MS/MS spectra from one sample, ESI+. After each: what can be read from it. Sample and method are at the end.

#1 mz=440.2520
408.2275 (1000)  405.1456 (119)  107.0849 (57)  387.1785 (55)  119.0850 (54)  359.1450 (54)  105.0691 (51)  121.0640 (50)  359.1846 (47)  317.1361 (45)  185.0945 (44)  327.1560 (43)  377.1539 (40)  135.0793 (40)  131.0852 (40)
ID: Small ions: 119.0850 C9H11+, 107.0849 C8H11+, 105.0691 C8H9+. Tentative formulas, best first: C23H39NO5P+ (score 0.12, explains 68%). tR 6.2 min.

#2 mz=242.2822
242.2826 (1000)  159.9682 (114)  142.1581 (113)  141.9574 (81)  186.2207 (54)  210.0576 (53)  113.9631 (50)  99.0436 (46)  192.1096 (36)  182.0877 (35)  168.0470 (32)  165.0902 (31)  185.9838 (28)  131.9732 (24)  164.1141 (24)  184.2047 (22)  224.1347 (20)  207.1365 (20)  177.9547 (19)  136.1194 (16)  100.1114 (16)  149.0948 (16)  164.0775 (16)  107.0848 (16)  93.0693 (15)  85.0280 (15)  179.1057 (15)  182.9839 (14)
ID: Losses from the precursor: C4H8 to 186.2207. Small ions: 142.1581 C9H20N+, 100.1114 C6H14N+. tR 6.2 min.

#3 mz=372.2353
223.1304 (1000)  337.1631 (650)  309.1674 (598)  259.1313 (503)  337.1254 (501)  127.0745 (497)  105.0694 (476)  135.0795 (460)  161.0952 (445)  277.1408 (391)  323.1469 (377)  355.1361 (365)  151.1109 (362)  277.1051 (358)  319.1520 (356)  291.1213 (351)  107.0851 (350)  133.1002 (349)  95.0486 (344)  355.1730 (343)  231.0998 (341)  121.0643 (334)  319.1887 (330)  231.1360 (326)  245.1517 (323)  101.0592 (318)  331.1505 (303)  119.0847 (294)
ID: Best ion formula, uncertain: C19H34NO6+. Confidence 0.54. tR 6.2 min.
Peaks: 95.0486 C6H7O+; 101.0592 C5H9O2+; 105.0694 C8H9+; 107.0851 C8H11+; 119.0847 C9H11+; 121.0643 C8H9O+; 127.0745 C7H11O2+; 133.1002 C10H13+; 135.0795 C9H11O+; 151.1109 C10H15O+; 161.0952 C11H13O+; 245.1517 C16H21O2+ loss of C3H13NO4; 259.1313 C16H19O3+ loss of C3H15NO3; 277.1408 C16H21O4+ loss of C3H13NO2; 309.1674 C17H25O5+ loss of C2H9NO; 319.1887 C19H27O4+ loss of 2 H2O + NH3

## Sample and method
Source given for the study: environmental samples
Mass spectrometer: Q Exactive
Preparation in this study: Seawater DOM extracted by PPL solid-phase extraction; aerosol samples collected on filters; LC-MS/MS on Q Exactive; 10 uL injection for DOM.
Extract: PPL solid-phase extraction
Setting: BEAST 2018 mesocosm experiment
Bloom: 3
Material: seawater dissolved organic matter
Dataset: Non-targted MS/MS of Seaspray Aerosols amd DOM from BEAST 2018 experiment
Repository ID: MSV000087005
